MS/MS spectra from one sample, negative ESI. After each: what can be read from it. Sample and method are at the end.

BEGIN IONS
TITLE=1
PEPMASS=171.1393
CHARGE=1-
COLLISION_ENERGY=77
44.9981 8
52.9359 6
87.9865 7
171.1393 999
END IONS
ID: C10H19O2-; most likely C10H20O2 as [M-H]-. No structure assigned. Retention time: 0.8 min.

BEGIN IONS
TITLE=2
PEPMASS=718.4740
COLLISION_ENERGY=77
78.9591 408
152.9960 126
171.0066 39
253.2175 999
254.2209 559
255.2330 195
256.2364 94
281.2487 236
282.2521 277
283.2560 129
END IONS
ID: Best ion formula, uncertain: C38H70O10P-. Retention time: 0.9 min.

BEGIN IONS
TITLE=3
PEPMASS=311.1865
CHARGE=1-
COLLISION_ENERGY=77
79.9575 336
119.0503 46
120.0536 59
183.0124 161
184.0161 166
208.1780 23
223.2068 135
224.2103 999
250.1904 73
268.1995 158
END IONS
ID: Composition C17H27O5-; not identified further. A better scan would help confirm this. Some main peaks are unassigned, so the spectrum may be mixed. Retention time: 0.9 min.

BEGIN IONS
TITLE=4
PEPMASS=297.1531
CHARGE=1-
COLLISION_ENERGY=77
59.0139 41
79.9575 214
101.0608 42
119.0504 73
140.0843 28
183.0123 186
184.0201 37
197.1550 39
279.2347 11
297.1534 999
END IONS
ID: [M-H]- of C16H26O3S; a weak lead is 4-decan-3-ylbenzenesulfonic acid, CCCCCCCC(CC)c1ccc(S(=O)(=O)O)cc1 or something close to it. Likely class: Benzene and substituted derivatives. Retention time: 0.8 min.
Ranked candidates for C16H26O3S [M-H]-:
- 4-decan-3-ylbenzenesulfonic acid, CCCCCCCC(CC)c1ccc(S(=O)(=O)O)cc1, p=0.26
- 4-decan-5-ylbenzenesulfonic acid, CCCCCC(CCCC)c1ccc(S(=O)(=O)O)cc1, p=0.13
- C10-LAS, CCCCCCC(CCC)c1ccc(S(=O)(=O)O)cc1, p=0.10
- 4-decan-2-ylbenzenesulfonic acid, CCCCCCCCC(C)c1ccc(S(=O)(=O)O)cc1, p=0.09
- something else, p=0.42

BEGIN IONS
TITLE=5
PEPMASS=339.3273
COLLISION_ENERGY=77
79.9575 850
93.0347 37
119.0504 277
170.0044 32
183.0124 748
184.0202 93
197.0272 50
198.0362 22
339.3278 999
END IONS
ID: Best ion formula, uncertain: C22H43O2-. The spectrum may be mixed. Retention time: 0.8 min.

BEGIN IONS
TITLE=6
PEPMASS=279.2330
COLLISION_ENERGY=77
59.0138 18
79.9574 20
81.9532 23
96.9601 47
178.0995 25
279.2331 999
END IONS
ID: Best ion formula, uncertain: C18H31O2-. A better scan would help confirm this. Retention time: 0.8 min.

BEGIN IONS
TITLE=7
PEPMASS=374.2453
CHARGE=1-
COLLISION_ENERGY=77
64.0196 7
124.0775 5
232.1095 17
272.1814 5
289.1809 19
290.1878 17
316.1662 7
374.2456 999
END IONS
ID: Tentatively CC(C)(C)C(=O)Nc1cc(NC(=O)C(C)(C)C)cc(NC(=O)C(C)(C)C)c1 (C21H33N3O3, [M-H]-). Likely class: Benzene and substituted derivatives. Retention time: 0.9 min.
Ranked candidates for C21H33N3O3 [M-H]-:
- CC(C)(C)C(=O)Nc1cc(NC(=O)C(C)(C)C)cc(NC(=O)C(C)(C)C)c1, p=0.54
- something else, p=0.46

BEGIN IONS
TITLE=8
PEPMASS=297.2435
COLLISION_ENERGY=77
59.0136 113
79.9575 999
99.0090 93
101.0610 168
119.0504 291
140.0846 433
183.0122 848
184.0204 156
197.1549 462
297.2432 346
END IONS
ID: C18H33O3-; most likely C18H34O3 as [M-H]-. No structure assigned. The spectrum may be mixed. Retention time: 0.9 min.

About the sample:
Species: Escherichia coli
MS platform: Thermo Orbitrap Exploris 240
Sample metadata: time: 0 h; material: bacterial cell pellet; dose: 4x MIC; strain: clinical isolate
Dataset: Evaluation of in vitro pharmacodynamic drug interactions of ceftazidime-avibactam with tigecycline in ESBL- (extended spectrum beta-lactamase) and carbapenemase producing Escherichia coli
